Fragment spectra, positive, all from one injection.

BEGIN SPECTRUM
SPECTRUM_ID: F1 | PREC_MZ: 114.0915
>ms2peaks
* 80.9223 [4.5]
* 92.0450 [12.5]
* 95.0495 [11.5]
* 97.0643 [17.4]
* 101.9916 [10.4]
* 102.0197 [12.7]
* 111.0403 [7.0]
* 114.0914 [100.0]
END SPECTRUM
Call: The ion is C6H12NO+. RT = 1.5 min

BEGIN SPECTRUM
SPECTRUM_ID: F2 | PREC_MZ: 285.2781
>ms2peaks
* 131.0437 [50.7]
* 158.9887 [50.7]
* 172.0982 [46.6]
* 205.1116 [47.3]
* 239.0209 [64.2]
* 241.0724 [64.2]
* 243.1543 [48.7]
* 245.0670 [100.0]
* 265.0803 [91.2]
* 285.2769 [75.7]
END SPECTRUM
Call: Best ion formula, uncertain: C18H37O2+. A better scan would help confirm this. Much of the strong signal is not assigned to this ion. RT = 1.2 min

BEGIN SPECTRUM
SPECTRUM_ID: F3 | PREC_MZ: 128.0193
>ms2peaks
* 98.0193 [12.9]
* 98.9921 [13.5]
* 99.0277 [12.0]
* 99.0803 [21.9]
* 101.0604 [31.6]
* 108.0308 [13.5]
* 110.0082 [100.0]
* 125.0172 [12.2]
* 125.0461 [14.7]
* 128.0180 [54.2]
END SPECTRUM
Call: Losses from the precursor: H2O to 110.0082. RT = 1.5 min

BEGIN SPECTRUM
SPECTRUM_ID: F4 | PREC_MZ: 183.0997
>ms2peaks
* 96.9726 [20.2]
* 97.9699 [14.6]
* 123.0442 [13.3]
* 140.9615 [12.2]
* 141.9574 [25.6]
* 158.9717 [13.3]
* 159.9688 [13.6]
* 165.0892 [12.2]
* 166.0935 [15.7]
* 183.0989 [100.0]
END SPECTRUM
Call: Best ion formula, uncertain: C6H11N6O+. A better scan would help confirm this. RT = 1.4 min

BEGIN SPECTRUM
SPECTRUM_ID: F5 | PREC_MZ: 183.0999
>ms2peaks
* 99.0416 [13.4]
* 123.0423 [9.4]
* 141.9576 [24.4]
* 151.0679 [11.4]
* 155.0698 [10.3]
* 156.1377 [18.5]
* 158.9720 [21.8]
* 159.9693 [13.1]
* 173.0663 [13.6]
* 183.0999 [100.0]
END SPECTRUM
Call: Best ion formula, uncertain: C6H11N6O+. A better scan would help confirm this. RT = 1.4 min

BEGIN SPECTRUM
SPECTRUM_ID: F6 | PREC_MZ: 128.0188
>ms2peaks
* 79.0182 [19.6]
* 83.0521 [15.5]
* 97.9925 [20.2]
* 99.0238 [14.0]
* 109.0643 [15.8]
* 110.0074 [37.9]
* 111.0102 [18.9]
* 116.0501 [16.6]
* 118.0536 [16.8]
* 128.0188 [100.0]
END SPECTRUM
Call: Losses from the precursor: H2O to 110.0074. Fragments with one fitting formula: 79.0182 C5H3O+. RT = 1.5 min

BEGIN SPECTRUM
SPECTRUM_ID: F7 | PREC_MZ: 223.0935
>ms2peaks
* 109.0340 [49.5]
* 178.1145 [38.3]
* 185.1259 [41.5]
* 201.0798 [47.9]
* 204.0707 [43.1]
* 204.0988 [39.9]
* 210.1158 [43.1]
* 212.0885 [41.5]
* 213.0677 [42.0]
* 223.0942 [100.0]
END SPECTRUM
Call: Best ion formula, uncertain: C10H16NaO4+. A better scan would help confirm this. Much of the strong signal is not assigned to this ion. RT = 1.5 min

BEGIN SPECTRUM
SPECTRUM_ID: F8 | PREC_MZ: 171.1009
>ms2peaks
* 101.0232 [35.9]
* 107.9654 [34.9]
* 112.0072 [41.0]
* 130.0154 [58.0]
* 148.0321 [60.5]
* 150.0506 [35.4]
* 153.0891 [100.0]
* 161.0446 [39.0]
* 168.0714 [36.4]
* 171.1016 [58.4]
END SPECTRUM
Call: Best ion formula, uncertain: C9H15O3+. A better scan would help confirm this. Much of the strong signal is not assigned to this ion. RT = 1.3 min

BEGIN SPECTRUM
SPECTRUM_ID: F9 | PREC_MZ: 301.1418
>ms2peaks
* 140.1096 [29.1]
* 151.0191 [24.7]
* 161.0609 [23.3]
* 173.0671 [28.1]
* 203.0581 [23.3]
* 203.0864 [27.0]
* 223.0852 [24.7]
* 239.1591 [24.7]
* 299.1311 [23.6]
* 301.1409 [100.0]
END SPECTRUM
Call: Best ion formula, uncertain: C16H22NaO4+. A better scan would help confirm this. Much of the strong signal is not assigned to this ion. RT = 1.5 min

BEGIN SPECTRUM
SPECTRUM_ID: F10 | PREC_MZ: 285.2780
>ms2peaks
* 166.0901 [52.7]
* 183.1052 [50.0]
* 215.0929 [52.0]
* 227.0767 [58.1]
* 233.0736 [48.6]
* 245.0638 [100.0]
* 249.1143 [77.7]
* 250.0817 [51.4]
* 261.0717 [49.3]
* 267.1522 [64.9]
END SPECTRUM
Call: Best ion formula, uncertain: C18H37O2+. A better scan would help confirm this. Much of the strong signal is not assigned to this ion. RT = 1.4 min

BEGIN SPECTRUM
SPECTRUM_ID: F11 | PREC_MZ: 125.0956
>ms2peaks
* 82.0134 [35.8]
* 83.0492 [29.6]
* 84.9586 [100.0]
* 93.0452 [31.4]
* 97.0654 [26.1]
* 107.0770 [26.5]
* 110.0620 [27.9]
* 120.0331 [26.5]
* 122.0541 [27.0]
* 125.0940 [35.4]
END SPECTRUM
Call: The ion is C8H13O+. A better scan would help confirm this. Much of the strong signal is not assigned to this ion. RT = 1.6 min

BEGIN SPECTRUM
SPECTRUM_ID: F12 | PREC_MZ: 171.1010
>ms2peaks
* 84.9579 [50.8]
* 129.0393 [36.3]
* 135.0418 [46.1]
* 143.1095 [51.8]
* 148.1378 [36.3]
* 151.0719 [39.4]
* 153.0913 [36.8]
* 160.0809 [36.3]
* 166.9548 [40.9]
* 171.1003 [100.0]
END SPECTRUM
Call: The ion is C9H15O3+. A better scan would help confirm this. Much of the strong signal is not assigned to this ion. RT = 1.6 min

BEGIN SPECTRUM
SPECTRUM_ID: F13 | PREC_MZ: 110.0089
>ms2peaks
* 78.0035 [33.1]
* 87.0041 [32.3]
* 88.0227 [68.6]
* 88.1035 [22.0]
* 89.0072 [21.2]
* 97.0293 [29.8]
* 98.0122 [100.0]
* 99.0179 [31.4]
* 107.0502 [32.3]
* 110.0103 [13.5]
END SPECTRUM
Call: Not annotated. RT = 1.4 min

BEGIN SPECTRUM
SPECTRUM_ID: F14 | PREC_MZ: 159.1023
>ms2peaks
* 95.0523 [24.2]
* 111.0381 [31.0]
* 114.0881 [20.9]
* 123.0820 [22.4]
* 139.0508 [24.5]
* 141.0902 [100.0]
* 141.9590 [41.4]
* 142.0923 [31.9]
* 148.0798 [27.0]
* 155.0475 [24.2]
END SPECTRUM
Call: The ion is C8H15O3+. Much of the strong signal is not assigned to this ion. RT = 1.5 min

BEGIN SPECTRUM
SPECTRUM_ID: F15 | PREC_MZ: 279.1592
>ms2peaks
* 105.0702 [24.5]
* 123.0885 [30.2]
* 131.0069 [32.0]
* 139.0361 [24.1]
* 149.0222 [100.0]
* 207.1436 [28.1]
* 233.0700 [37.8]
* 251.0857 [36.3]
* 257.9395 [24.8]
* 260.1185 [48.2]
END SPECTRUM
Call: Likely formula C16H22O4 ([M+H]+, ion C16H23O4+). Much of the strong signal is not assigned to this ion. RT = 1.4 min

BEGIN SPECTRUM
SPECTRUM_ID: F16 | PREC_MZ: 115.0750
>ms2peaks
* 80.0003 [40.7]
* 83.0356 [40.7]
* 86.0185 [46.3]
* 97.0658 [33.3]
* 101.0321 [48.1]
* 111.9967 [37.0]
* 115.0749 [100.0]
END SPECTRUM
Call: Best ion formula, uncertain: C6H11O2+. A better scan would help confirm this. RT = 1.4 min

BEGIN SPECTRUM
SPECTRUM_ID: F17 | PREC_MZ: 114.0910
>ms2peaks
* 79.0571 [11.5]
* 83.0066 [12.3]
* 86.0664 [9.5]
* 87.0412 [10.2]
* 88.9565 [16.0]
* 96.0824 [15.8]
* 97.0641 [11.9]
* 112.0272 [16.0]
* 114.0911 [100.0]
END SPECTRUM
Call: The ion is C6H12NO+. RT = 1.5 min

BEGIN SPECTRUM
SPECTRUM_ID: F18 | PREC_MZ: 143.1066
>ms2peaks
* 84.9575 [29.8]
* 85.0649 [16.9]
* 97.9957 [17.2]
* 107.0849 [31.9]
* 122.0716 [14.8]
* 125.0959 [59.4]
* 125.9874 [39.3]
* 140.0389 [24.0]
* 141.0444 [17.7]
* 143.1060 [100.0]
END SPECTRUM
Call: The ion is C8H15O2+. Much of the strong signal is not assigned to this ion. RT = 1.5 min

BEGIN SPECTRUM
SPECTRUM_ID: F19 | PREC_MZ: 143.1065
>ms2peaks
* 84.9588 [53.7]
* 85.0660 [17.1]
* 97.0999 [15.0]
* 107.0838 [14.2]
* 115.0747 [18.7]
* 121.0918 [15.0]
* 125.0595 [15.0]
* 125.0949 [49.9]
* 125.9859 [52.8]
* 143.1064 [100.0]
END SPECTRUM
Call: The ion is C8H15O2+. RT = 1.5 min

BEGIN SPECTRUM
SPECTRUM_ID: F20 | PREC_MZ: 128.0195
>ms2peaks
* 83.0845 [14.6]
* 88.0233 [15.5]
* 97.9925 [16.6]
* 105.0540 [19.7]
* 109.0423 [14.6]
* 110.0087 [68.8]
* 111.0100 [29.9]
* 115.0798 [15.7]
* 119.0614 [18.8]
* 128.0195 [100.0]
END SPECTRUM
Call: Losses from the precursor: H2O to 110.0087. RT = 1.5 min

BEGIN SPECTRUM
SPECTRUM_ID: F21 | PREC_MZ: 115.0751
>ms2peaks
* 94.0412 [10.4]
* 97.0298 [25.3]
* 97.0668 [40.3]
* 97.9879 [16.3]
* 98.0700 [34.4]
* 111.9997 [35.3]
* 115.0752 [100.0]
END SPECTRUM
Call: Likely formula C6H10O2 ([M+H]+, ion C6H11O2+). RT = 1.4 min

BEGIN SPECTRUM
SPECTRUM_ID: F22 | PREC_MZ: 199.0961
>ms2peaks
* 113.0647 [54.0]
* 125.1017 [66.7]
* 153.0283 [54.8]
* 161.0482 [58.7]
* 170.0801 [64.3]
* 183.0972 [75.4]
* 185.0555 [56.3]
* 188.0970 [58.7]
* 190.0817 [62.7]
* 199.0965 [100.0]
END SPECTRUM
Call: Best ion formula, uncertain: C10H15O4+. A better scan would help confirm this. Much of the strong signal is not assigned to this ion. RT = 1.5 min

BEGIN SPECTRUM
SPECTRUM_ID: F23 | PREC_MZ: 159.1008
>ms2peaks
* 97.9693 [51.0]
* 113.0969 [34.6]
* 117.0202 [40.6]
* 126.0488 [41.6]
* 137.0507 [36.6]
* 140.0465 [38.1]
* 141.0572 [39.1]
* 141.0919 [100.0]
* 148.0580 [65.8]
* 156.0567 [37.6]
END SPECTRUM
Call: The ion is C8H15O3+. A better scan would help confirm this. Much of the strong signal is not assigned to this ion. RT = 1.4 min

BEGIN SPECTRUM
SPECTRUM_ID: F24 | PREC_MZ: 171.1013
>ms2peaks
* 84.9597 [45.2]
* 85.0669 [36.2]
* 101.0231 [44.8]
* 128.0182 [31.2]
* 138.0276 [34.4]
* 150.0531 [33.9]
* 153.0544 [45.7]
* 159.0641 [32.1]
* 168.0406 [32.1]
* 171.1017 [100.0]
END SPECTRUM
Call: The ion is C9H15O3+. A better scan would help confirm this. Much of the strong signal is not assigned to this ion. RT = 1.5 min

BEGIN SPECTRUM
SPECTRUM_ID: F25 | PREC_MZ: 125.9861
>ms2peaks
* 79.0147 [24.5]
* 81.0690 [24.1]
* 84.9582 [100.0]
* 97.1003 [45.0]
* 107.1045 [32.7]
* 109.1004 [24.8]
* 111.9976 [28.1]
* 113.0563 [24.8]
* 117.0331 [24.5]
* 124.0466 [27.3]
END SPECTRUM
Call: Unassigned. RT = 1.4 min

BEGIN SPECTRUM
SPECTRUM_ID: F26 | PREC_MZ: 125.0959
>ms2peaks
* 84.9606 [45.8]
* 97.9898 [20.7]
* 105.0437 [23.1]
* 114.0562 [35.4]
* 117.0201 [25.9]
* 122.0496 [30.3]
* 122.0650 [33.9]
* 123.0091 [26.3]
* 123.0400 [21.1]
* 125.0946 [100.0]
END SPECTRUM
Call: Best ion formula, uncertain: C8H13O+. A better scan would help confirm this. Much of the strong signal is not assigned to this ion. RT = 1.3 min

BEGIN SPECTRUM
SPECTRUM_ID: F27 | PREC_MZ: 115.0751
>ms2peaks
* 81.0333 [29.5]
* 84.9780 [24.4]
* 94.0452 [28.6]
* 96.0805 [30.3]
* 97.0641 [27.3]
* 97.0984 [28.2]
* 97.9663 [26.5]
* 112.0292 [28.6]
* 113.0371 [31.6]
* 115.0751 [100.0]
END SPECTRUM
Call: Best ion formula, uncertain: C6H11O2+. RT = 1.3 min

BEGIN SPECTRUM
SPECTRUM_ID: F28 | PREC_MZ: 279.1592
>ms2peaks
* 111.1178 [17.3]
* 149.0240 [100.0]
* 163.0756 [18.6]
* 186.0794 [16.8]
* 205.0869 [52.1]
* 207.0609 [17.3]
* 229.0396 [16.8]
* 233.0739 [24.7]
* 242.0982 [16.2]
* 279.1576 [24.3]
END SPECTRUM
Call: Likely formula C16H22O4 ([M+H]+, ion C16H23O4+). Much of the strong signal is not assigned to this ion. RT = 1.3 min

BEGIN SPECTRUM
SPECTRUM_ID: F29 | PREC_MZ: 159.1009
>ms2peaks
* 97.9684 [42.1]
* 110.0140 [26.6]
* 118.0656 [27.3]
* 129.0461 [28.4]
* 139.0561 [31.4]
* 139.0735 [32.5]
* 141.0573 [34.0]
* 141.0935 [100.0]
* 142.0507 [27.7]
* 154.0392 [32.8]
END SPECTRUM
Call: Best ion formula, uncertain: C8H15O3+. A better scan would help confirm this. Much of the strong signal is not assigned to this ion. RT = 1.3 min

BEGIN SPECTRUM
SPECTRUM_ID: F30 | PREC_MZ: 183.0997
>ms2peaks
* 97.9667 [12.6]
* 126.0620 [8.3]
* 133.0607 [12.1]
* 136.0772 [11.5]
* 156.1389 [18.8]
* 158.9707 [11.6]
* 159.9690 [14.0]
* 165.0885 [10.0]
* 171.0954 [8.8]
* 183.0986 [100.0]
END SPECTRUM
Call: Best ion formula, uncertain: C6H11N6O+. A better scan would help confirm this. RT = 1.4 min

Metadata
Listed for the study as a whole: Homo sapiens, environmental samples
MS platform: maXis
Preparation in this study: Swab samples extracted and analysed by LC-MS/MS on a maXis QTOF instrument; samples run in 96-well plates.
Sample metadata: material: house wall surface
Study: Amazon skin and environmental samples
Tags: Amazon, skin, environment
